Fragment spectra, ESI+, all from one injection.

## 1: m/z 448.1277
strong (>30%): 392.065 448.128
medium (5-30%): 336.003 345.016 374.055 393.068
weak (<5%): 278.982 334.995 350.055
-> Reads as metal adduct ion. Estimated probability 0.50. RT = 4.5 min

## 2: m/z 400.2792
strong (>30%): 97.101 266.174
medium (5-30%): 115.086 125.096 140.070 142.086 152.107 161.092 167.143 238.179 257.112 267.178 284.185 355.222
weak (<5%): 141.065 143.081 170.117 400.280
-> Precursor loses C2H7N to 355.222. Ranked ion formulas (unconfirmed): C20H38N3O5+ (score 0.57, explains 98%). The first would be C20H37N3O5 as [M+H]+. Assuming C20H38N3O5+: fragment formulas: 355.222 C18H31N2O5+, 284.185 C15H26NO4+, 266.174 C15H24NO3+, 257.112 C11H17N2O5+, 238.179 C14H24NO2+, 170.117 C9H16NO2+, 167.143 C11H19O+, 161.092 C6H13N2O3+, 152.107 C9H14NO+, 142.086 C7H12NO2+, 141.065 C6H9N2O2+, 140.070 C7H10NO2+, 125.096 C8H13O+, 115.086 C5H11N2O+, 97.101 C7H13+. RT = 4.5 min

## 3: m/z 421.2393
strong (>30%): 177.088 [C7H9N6+] 207.098 [C8H11N6O+] 283.150 [C10H23N2O7+]
medium (5-30%): 253.140 301.161 [C11H21N6O4+]
weak (<5%): 178.092 179.143 [C12H19O+] 208.102 277.216 329.192 [C13H25N6O4+]
-> [M+H]+ of C16H32N6O7, probably COCOCN(COC)c1nc(N(COC)COC)nc(N(COC)COC)n1. Likely class: Organonitrogen compounds. Estimated probability 0.74. RT = 4.5 min.
Possible structures for C16H32N6O7 [M+H]+ (probability): COCOCN(COC)c1nc(N(COC)COC)nc(N(COC)COC)n1 (0.74) | something else (0.26)

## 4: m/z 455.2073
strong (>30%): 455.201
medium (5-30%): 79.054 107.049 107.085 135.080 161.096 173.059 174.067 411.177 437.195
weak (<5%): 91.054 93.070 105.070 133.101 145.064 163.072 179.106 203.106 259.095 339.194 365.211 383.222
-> Fragments with one fitting formula: 135.080 C9H11O+, 133.101 C10H13+, 107.085 C8H11+, 107.049 C7H7O+, 105.070 C8H9+, 93.070 C7H9+, 91.054 C7H7+, 79.054 C6H7+. Often a marker: 91.054 (benzyl or tropylium); isomers are possible. Ranked ion formulas (unconfirmed): C27H27N4O3+ (score 0.09, explains 87%). RT = 4.6 min

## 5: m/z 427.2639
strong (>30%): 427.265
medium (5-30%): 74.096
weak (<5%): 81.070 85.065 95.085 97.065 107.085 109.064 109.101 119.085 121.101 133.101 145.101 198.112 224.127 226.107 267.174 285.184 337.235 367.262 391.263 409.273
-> Fragments with one fitting formula: 145.101 C11H13+, 133.101 C10H13+, 119.085 C9H11+, 109.101 C8H13+, 109.064 C7H9O+, 107.085 C8H11+, 97.065 C6H9O+, 95.085 C7H11+, 85.065 C5H9O+, 81.070 C6H9+, 74.096 C4H12N+. RT = 4.6 min

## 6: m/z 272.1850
strong (>30%): 62.060 [C2H8NO+] 236.164 [C14H22NO2+] 254.174 [C14H24NO3+]
medium (5-30%): 69.070 [C5H9+] 72.044 [C3H6NO+] 81.070 [C6H9+] 83.085 [C6H11+] 91.054 [C7H7+] 95.085 [C7H11+] 107.085 [C8H11+] 109.065 [C7H9O+] 133.101 [C10H13+] 147.116 [C11H15+] 151.111 [C10H15O+] 157.097 165.127 [C11H17O+] 175.111 [C12H15O+] 193.122 [C12H17O2+] 208.169 [C13H22NO+] 237.167 255.177 272.185 [C14H26NO4+ (precursor)]
-> A weak lead: NAE 12:2;O2, C14H25NO4, [M+H]+. Estimated probability 0.52. RT = 4.6 min

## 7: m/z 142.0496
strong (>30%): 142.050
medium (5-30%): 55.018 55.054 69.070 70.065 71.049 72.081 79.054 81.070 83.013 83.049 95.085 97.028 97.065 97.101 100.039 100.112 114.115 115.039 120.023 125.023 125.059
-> The ion is C6H8NO3+. RT = 4.6 min

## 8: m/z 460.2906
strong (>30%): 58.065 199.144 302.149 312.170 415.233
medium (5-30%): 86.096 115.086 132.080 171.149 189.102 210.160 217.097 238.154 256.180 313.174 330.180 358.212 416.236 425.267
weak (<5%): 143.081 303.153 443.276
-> Precursor loses C2H7N to 415.233. Fragments with one fitting formula: 171.149 C9H19N2O+, 132.080 C9H10N+, 115.086 C5H11N2O+, 86.096 C5H12N+, 58.065 C3H8N+. Ranked ion formulas (unconfirmed): C24H38N5O4+ (score 0.18, explains 93%). RT = 4.6 min

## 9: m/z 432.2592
strong (>30%): 58.065 [C3H8N+] 199.144 [C10H19N2O2+] 302.149 [C16H20N3O3+] 312.170 [C18H22N3O2+] 358.037 415.058 415.233 [C22H31N4O4+]
medium (5-30%): 115.086 [C5H11N2O+] 132.080 [C9H10N+] 171.149 [C9H19N2O+] 189.102 [C11H13N2O+] 210.160 [C11H20N3O+] 217.097 [C12H13N2O2+] 238.154 [C12H20N3O2+] 256.180 [C16H22N3+] 313.174 330.180 [C18H24N3O3+] 358.211 [C20H28N3O3+] 369.053 376.048 387.064 416.235
-> [M+NH4]+ of C22H30N4O4; a weak lead is Tentoxin, CC(C)CC1NC(=O)C(C)N(C)C(=O)CNC(=O)C(=Cc2ccccc2)N(C)C1=O or something close to it. Estimated probability 0.66. RT = 4.6 min.
Possible structures for C22H30N4O4 [M+NH4]+ (probability): Tentoxin, CC(C)CC1NC(=O)C(C)N(C)C(=O)CNC(=O)C(=Cc2ccccc2)N(C)C1=O (0.66) | something else (0.34)

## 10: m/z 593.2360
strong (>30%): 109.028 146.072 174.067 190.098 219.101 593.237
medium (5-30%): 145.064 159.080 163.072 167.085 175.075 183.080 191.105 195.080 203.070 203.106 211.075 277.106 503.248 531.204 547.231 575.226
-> Precursor loses H2O to 575.226, CH2O2 to 547.231. Fragments with one fitting formula: 109.028 C6H5O2+. Ranked ion formulas (unconfirmed): C34H33N4O6+ (score 0.12, explains 93%). RT = 4.6 min

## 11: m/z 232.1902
strong (>30%): 55.054 [C4H7+] 69.070 [C5H9+] 72.044 [C3H6NO+] 81.070 [C6H9+] 83.085 [C6H11+] 93.070 [C7H9+] 95.085 [C7H11+] 191.070
medium (5-30%): 57.070 [C4H9+] 67.054 [C5H7+] 86.060 [C4H8NO+] 97.065 [C6H9O+] 97.101 [C7H13+] 100.075 [C5H10NO+] 107.085 [C8H11+] 109.101 [C8H13+] 111.080 [C7H11O+] 114.091 [C6H12NO+] 121.101 149.132 [C11H17+] 177.091 205.085
-> Likely formula C12H25NO3 ([M+H]+, ion C12H26NO3+). Estimated probability 0.78. RT = 4.6 min

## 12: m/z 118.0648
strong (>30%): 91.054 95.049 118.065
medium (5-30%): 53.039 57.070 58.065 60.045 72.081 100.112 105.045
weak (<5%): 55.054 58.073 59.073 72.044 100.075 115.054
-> The ion is C8H8N+. RT = 4.6 min

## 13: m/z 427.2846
strong (>30%): 427.283 [C27H39O4+ (precursor)]
medium (5-30%): 107.085 [C8H11+] 125.096 [C8H13O+] 139.111 [C9H15O+] 163.111 [C11H15O+] 227.142 [C16H19O+] 311.199 [C21H27O2+] 329.210 [C21H29O3+] 391.262 [C27H35O2+] 409.272 [C27H37O3+]
weak (<5%): 74.096 81.070 [C6H9+] 95.085 [C7H11+] 97.065 [C6H9O+] 159.080 [C11H11O+] 167.106 [C10H15O2+] 181.122 [C11H17O2+] 209.132 [C16H17+] 243.174 [C17H23O+] 265.158 [C19H21O+] 267.174 [C19H23O+] 283.169 [C19H23O2+]
-> Tentative composition C27H39O4+. A better scan would help confirm this. Estimated probability 0.76. RT = 4.6 min

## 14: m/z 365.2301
strong (>30%): 109.101 [C8H13+] 329.210 [C21H29O3+] 365.229 [C21H33O5+ (precursor)]
medium (5-30%): 81.070 [C6H9+] 95.049 [C6H7O+] 95.085 [C7H11+] 105.070 [C8H9+] 107.085 [C8H11+] 119.085 [C9H11+] 121.101 123.044 [C7H7O2+] 133.101 [C10H13+] 141.054 [C7H9O3+] 145.101 [C11H13+] 147.116 [C11H15+] 163.072 189.163 [C14H21+] 293.154 311.200 [C21H27O2+] 319.059 333.178 347.220 [C21H31O4+]
-> Likely formula C21H32O5 ([M+H]+, ion C21H33O5+). Estimated probability 0.78. RT = 4.7 min

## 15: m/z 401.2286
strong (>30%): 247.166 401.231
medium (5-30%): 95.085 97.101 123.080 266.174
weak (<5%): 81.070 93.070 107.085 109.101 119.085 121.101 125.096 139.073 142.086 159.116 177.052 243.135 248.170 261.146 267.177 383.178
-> Fragments with one fitting formula: 142.086 C7H12NO2+, 125.096 C8H13O+, 123.080 C8H11O+, 119.085 C9H11+, 109.101 C8H13+, 107.085 C8H11+, 97.101 C7H13+, 95.085 C7H11+, 93.070 C7H9+, 81.070 C6H9+. Ranked ion formulas (unconfirmed): C22H32F3O3+ (score 0.08, explains 81%). RT = 4.7 min

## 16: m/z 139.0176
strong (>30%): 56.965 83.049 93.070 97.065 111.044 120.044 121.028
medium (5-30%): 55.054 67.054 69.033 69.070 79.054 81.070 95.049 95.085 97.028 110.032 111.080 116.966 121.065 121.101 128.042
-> Likely calcium adduct ion: CaC4H7N2O+. A better scan would help confirm this. Estimated probability 0.77. RT = 4.7 min

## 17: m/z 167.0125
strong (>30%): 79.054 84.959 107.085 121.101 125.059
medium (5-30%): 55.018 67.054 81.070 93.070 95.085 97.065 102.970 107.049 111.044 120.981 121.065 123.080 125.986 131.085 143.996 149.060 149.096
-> Reads as inorganic or metal-containing ion. A better scan would help confirm this. Estimated probability 0.78. RT = 4.7 min

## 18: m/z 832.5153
strong (>30%): 86.096 [C5H12N+] 128.070 [C6H10NO2+] 136.075 [C8H10NO+] 185.128 [C9H17N2O2+] 199.180 [C11H23N2O+] 227.175 [C12H23N2O2+] 298.211 [C15H28N3O3+]
medium (5-30%): 157.133 [C8H17N2O+] 225.196 [C13H25N2O+] 249.159 [C14H21N2O2+] 253.190 [C14H25N2O2+] 267.242 [C16H31N2O+] 277.154 [C15H21N2O3+] 295.237 [C17H31N2O2+] 340.258 [C18H34N3O3+] 348.190 [C18H26N3O4+] 366.274 [C20H36N3O3+] 383.300 [C20H39N4O3+] 411.295 461.274 687.440 [C36H59N6O7+] 832.515 [C42H70N7O10+ (precursor)]
-> Tentative composition C42H70N7O10+. Estimated probability 0.56. RT = 4.7 min

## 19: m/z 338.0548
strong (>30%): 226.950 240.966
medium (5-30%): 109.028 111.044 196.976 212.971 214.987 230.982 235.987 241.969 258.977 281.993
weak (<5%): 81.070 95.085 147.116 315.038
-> Reads as inorganic or metal-containing ion. Estimated probability 0.80. RT = 4.8 min

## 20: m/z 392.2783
strong (>30%): 149.023 [C8H5O3+]
medium (5-30%): 57.070 [C4H9+] 71.085 [C5H11+] 150.026 167.034 [C8H7O4+] 329.210 [C21H29O3+] 336.003 345.016
weak (<5%): 177.088 278.982
-> Tentative composition C23H38NO4+. Estimated probability 0.56. RT = 4.8 min

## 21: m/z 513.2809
strong (>30%): 387.213 [C21H32NaO5+] 513.280 [C28H42NaO7+ (precursor)]
weak (<5%): 105.070 [C8H9+] 109.028 [C6H5O2+] 163.072 [C8H12NaO2+] 177.088 [C9H14NaO2+] 241.110 317.134 [C16H22NaO5+] 329.098 [C16H18NaO6+] 377.065 388.216 455.235 471.267
-> Likely formula C28H42O7 ([M+Na]+, ion C28H42NaO7+). Estimated probability 0.74. RT = 4.8 min

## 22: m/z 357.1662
strong (>30%): 177.052 [C8H10NaO3+] 203.104 [C11H16NaO2+] 357.166 [C19H26NaO5+ (precursor)]
medium (5-30%): 252.159
weak (<5%): 97.101 [C7H13+] 125.096 [C8H13O+] 178.055 204.107 341.206
-> Tentative composition C19H26NaO5+. Estimated probability 0.51. RT = 4.8 min

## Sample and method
Species: Alternaria
Acquired on: Q Exactive
Preparation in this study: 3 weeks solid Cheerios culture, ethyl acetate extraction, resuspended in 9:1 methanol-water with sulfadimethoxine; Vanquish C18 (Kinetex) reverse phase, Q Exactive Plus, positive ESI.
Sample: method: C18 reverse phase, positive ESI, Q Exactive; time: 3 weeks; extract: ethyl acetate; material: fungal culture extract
Title: Chemical and Genetic Fungal Diversity
Accession: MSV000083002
